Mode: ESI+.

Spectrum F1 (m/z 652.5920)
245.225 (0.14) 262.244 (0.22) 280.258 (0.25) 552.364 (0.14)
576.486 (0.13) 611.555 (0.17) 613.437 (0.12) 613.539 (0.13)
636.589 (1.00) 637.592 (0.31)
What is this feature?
Ion formula probably C40H78NO5+. The call may need more than this one scan. Elutes at 6.7 min.

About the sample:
Study organism: Lecanicillium psalliotae
Mass spectrometer: Xevo TQ MS
Sample metadata: strain: H35
Dataset: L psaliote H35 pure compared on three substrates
